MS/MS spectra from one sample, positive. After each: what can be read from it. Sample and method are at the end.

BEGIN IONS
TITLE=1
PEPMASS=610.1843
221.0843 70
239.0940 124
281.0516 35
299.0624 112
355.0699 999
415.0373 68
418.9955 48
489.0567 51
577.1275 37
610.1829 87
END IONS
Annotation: Likely siloxane background ion. Retention 0.6 min. Energy setting: 23.

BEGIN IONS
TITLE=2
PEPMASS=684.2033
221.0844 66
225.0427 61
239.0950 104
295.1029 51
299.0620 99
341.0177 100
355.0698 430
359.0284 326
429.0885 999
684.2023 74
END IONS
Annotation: Likely siloxane background ion. Retention 0.4 min. Energy setting: 23.

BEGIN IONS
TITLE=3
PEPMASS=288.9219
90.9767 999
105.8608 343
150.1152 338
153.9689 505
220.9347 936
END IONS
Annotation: Likely inorganic or metal-containing ion. Retention 0.7 min. Energy setting: 23.

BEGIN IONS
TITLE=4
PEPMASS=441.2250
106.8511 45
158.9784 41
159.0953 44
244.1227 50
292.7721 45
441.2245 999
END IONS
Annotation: Best ion formula, uncertain: C24H34NaO6+. This ion alone may not settle the call. Retention 0.6 min. Energy setting: 23.

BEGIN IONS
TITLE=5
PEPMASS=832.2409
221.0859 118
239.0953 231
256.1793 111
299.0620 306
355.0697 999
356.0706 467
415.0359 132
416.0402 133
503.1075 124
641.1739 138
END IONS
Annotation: Likely siloxane background ion. Retention 0.4 min. Energy setting: 23.

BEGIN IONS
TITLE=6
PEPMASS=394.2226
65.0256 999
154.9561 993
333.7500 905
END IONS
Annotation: Best ion formula, uncertain: C21H32NO6+. This ion alone may not settle the call. Retention 0.8 min. Energy setting: 23.

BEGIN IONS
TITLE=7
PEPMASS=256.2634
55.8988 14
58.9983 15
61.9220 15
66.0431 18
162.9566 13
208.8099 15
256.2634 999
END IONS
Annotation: Best ion formula, uncertain: C16H34NO+. This ion alone may not settle the call. Retention 0.4 min. Energy setting: 23.

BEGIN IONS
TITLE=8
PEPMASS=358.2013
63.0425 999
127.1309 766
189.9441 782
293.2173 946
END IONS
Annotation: Best ion formula, uncertain: C21H28NO4+. Much of the strong signal is not assigned to this ion. Retention 0.7 min. Energy setting: 23.

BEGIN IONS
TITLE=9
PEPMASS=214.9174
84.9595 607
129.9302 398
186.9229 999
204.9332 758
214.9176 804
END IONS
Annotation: Likely inorganic or metal-containing ion. Retention 0.6 min. Energy setting: 23.

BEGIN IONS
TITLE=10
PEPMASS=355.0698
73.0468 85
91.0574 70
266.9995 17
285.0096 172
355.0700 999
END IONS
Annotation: Likely siloxane background ion. Retention 0.8 min. Energy setting: 23.

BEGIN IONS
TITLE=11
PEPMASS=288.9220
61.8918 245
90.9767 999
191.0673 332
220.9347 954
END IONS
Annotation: Likely inorganic or metal-containing ion. Retention 0.6 min. Energy setting: 23.

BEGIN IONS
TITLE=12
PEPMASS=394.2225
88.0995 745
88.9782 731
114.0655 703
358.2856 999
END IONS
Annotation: Best ion formula, uncertain: C21H32NO6+. This ion alone may not settle the call. Much of the strong signal is not assigned to this ion. Retention 0.6 min. Energy setting: 23.

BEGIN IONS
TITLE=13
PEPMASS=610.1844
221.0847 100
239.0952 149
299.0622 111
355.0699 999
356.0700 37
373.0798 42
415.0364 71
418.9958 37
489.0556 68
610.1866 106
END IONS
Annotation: Likely siloxane background ion. Retention 0.4 min. Energy setting: 23.

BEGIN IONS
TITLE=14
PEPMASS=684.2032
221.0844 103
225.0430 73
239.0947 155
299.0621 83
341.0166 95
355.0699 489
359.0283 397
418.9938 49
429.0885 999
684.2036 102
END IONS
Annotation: Likely siloxane background ion. Retention 0.5 min. Energy setting: 23.

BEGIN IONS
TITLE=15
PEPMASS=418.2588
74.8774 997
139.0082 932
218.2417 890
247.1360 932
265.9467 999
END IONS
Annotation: Best ion formula, uncertain: C24H36NO5+. This ion alone may not settle the call. Much of the strong signal is not assigned to this ion. Retention 0.8 min. Energy setting: 23.

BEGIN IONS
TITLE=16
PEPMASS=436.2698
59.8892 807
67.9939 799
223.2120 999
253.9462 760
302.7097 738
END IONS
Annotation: Best ion formula, uncertain: C24H38NO6+. A better scan would help confirm this. Much of the strong signal is not assigned to this ion. Retention 0.6 min. Energy setting: 23.

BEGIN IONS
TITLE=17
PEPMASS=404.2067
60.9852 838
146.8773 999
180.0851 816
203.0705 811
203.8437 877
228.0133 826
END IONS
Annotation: Best ion formula, uncertain: C22H30NO6+. A better scan would help confirm this. Much of the strong signal is not assigned to this ion. Retention 0.8 min. Energy setting: 23.

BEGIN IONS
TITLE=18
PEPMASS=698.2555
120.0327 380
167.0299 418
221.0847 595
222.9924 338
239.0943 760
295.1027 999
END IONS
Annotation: Likely siloxane background ion. A better scan would help confirm this. Retention 0.7 min. Energy setting: 23.

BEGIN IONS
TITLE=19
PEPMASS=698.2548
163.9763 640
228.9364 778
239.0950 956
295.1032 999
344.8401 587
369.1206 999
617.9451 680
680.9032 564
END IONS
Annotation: Likely siloxane background ion. A better scan would help confirm this. Retention 0.5 min. Energy setting: 23.

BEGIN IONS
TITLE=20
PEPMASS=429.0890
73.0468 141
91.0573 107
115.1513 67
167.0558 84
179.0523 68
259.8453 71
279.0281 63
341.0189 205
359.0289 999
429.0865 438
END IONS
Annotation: Likely siloxane background ion. Retention 0.6 min. Energy setting: 23.

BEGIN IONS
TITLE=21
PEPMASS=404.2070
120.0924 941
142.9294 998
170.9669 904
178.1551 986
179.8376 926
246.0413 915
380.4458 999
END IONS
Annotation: Best ion formula, uncertain: C22H30NO6+. This ion alone may not settle the call. Much of the strong signal is not assigned to this ion. Retention 0.4 min. Energy setting: 23.

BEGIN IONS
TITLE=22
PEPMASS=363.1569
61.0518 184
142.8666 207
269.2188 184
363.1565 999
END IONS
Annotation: Best ion formula, uncertain: C21H24NaO4+. This ion alone may not settle the call. Retention 0.7 min. Energy setting: 23.

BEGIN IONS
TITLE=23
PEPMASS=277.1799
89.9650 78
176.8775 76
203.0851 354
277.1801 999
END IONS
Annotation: Best ion formula, uncertain: C17H25O3+. A better scan would help confirm this. Retention 0.6 min. Energy setting: 23.

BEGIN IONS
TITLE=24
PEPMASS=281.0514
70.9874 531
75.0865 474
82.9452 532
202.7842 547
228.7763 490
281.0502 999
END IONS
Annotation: Likely inorganic or metal-containing ion. Retention 0.5 min. Energy setting: 23.

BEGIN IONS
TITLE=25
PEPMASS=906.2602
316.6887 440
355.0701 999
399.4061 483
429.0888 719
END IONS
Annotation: Likely siloxane background ion. A better scan would help confirm this. Retention 0.5 min. Energy setting: 23.

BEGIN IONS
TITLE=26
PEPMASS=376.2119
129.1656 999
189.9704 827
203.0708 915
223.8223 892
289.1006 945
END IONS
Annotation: Best ion formula, uncertain: C21H30NO5+. A better scan would help confirm this. Much of the strong signal is not assigned to this ion. Retention 0.6 min. Energy setting: 23.

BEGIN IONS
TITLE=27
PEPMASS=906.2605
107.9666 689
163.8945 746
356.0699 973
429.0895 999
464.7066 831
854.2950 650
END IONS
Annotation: Likely siloxane background ion. A better scan would help confirm this. Retention 0.4 min. Energy setting: 23.

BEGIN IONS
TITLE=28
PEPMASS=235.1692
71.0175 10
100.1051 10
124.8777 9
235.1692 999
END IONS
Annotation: Best ion formula, uncertain: C15H23O2+. Retention 0.6 min. Energy setting: 23.

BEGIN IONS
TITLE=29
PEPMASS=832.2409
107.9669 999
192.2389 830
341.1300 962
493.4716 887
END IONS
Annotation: Likely siloxane background ion. A better scan would help confirm this. Retention 0.5 min. Energy setting: 23.

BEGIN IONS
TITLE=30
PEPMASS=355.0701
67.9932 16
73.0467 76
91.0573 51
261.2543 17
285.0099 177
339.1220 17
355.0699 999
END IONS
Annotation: Likely siloxane background ion. Retention 0.4 min. Energy setting: 23.

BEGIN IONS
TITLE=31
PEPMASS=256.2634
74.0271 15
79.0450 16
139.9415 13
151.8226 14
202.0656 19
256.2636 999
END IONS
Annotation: Best ion formula, uncertain: C16H34NO+. Retention 0.6 min. Energy setting: 23.

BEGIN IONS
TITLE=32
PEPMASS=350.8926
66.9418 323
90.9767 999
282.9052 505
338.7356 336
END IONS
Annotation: Likely inorganic or metal-containing ion. Retention 0.4 min. Energy setting: 23.

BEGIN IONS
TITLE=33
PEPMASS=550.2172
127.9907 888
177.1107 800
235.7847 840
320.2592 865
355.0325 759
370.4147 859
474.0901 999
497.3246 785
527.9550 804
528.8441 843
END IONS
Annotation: Best ion formula, uncertain: C26H42NNaO4PS2+. A better scan would help confirm this. Much of the strong signal is not assigned to this ion. Retention 0.7 min. Energy setting: 23.

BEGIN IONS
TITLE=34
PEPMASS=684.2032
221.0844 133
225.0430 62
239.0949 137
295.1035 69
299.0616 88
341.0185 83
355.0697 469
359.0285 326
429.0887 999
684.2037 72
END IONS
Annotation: Likely siloxane background ion. Retention 0.7 min. Energy setting: 23.

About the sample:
Sample origin: Homo sapiens
Mass spectrometer: Thermo Orbitrap Exploris 240
Preparation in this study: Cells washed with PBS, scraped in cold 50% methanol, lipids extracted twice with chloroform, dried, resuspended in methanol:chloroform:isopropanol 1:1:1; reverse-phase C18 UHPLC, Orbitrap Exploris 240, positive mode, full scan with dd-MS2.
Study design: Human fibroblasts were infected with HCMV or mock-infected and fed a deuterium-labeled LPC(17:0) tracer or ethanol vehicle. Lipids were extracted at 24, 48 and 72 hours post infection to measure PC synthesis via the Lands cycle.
Strain: HFF-hTERT fibroblasts
Material: cultured fibroblast cells
Time: 48 hours post infection
Treatment: HCMV infection (TB40/E-GFP)
Project: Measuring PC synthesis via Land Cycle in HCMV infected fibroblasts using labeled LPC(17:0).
